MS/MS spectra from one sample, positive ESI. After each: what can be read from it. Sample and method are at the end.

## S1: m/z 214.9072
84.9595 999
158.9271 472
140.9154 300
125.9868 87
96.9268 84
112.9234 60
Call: Likely inorganic or metal-containing ion. (p = 0.80). Retention 38 s.

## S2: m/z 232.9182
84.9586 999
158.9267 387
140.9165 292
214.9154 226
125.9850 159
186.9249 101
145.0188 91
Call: Likely inorganic or metal-containing ion. (p = 0.80). Retention 39 s.

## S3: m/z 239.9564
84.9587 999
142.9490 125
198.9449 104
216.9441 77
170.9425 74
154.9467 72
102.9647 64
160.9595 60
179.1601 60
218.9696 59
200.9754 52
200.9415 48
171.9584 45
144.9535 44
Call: Likely inorganic or metal-containing ion. (p = 0.80). Retention 41 s.

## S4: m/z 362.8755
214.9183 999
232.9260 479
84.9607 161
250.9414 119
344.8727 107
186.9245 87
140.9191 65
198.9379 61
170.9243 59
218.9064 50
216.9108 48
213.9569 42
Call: Likely inorganic or metal-containing ion. (p = 0.80). Retention 43 s.

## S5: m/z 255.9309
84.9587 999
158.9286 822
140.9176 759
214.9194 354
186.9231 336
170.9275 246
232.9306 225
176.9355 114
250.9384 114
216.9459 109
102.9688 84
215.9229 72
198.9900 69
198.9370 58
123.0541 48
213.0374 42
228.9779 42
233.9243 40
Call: Likely inorganic or metal-containing ion. (p = 0.80). Retention 44 s.

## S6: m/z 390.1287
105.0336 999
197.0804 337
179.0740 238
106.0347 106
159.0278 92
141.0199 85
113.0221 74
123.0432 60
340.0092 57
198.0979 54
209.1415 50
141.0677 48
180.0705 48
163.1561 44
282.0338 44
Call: Likely metal adduct ion. (p = 0.56). Retention 277 s.

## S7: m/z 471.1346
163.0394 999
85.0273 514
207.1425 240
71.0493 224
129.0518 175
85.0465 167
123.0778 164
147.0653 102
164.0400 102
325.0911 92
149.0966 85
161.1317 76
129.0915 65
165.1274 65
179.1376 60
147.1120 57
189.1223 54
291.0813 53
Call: Likely metal adduct ion. (p = 0.58). Retention 334 s.

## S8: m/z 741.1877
427.0992 999 C22H19O9+
177.0550 940 C10H9O3+
445.1129 289 C22H21O10+
409.0867 238
723.1911 236
428.1006 229
705.1854 201
687.1656 195
706.1879 153
511.1243 133
603.1486 128 C25H31O17+
446.1133 116
724.1970 113
178.0559 104
355.0810 79 C19H15O7+
657.1611 71 C28H33O18+ (loss of C4H4O2)
651.1713 71
428.1663 67
Call: Ion formula probably C32H37O20+. (p = 0.64). Retention 485 s.

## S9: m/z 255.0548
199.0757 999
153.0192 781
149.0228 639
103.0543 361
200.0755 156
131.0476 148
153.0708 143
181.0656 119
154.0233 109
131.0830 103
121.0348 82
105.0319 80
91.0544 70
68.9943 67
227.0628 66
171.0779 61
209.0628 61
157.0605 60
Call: Probably not a sample metabolite as such: calcium adduct ion, CaC10H15O5+. (p = 0.51). Retention 725 s.

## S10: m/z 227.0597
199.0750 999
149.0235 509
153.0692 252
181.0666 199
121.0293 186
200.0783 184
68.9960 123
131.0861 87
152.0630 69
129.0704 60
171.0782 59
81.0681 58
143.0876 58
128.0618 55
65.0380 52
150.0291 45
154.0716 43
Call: Probably not a sample metabolite as such: calcium adduct ion, CaC9H15O4+. (p = 0.57). Retention 727 s.

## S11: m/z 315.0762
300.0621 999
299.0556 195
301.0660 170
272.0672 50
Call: Likely metal adduct ion. (p = 0.62). Retention 759 s.

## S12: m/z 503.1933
165.1262 999 C11H17O+
487.2094 461
295.0622 207
323.0878 143 C19H15O5+
107.0824 142
166.1333 130
341.0955 119
459.2059 101 C25H31O8+ (loss of CO2)
485.2076 88
269.0789 83 C16H13O4+
475.2144 83
147.1198 81
339.0859 81 C19H15O6+
321.0760 71
297.0772 64 C17H13O5+
477.2281 64
488.1969 62
209.1511 60 C13H21O2+
Call: Ion formula probably C26H31O10+. This spectrum alone may not be enough to confirm it. (p = 0.57). Retention 1102 s.

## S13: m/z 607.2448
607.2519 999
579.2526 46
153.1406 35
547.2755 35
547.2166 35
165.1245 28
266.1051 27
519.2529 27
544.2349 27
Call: Ion formula probably C32H40NaO10+. A better scan would help confirm this. Retention 1151 s.

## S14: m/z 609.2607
609.2686 999 C32H42NaO10+ precursor
591.2574 173 C32H40NaO9+ (loss of H2O)
591.5251 52
Call: Ion formula probably C32H42NaO10+. A better scan would help confirm this. (p = 0.77). Retention 1236 s.

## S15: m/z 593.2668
593.2721 999 C32H42NaO9+ precursor
533.2555 62
341.2712 55 C20H37O4+
166.1321 48
220.2186 48
Call: Ion formula probably C32H42NaO9+. A better scan would help confirm this. (p = 0.80). Retention 1296 s.

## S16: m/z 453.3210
165.1273 999 C11H17O+
81.0690 605 C6H9+
95.0865 291 C7H11+
123.1181 281 C9H15+
149.1285 267
147.1177 247 C11H15+
109.1013 233 C8H13+
137.1339 205 C10H17+
121.0986 179
107.0871 176 C8H11+
83.0827 157
119.0866 122 C9H11+
231.1320 116
69.0683 102 C5H9+
166.1306 98
93.0676 93
435.3095 93 C26H43O5+ (loss of H2O)
97.0991 83
Call: Ion formula probably C26H45O6+. (p = 0.83). Retention 1353 s.

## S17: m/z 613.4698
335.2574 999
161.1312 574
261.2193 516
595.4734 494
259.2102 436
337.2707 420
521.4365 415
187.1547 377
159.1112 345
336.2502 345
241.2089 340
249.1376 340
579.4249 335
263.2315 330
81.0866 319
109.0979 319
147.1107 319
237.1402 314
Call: Ion formula probably C35H65O8+. A better scan would help confirm this. Retention 1407 s.

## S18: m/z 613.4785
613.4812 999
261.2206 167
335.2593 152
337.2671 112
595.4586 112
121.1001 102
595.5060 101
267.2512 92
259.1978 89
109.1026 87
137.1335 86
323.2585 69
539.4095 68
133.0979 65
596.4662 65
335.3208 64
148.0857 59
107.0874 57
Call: Ion formula probably C39H65O5+. A better scan would help confirm this. Retention 1409 s.

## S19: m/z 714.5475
534.4828 999 C34H64NO3+
696.5378 650 C40H74NO8+ (loss of H2O)
516.4746 327 C34H62NO2+
697.5336 319
535.4938 312
262.2530 267 C18H32N+
517.4673 180
518.4833 173
504.4730 136 C33H62NO2+
698.5333 107
697.6879 106
517.5217 105
504.5341 99
534.6354 74
519.5329 70
536.5939 70
696.7205 64
263.2534 63
Call: Tentatively the lipid HexCer 34:2;O3 (C40H75NO9, [M+H]+). (p = 0.56). Retention 1461 s.

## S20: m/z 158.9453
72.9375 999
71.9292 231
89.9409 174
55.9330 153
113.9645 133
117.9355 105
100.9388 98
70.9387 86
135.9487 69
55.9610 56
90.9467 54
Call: Likely inorganic or metal-containing ion. (p = 0.80). Retention 1663 s.

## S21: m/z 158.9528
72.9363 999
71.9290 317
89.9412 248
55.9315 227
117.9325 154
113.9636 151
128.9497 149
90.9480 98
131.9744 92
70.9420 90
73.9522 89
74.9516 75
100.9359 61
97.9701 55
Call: Likely inorganic or metal-containing ion. (p = 0.80). Retention 1665 s.

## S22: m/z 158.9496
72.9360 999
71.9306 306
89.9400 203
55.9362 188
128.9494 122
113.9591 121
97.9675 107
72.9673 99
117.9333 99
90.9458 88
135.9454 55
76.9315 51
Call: Likely inorganic or metal-containing ion. (p = 0.80). Retention 1667 s.

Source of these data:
Sample origin: Eremophila alternifolia
Mass spectrometer: micrOTOF-Q II
Phylogenetic clade: ag
Setting: eremean
Material: leaf extract
Study: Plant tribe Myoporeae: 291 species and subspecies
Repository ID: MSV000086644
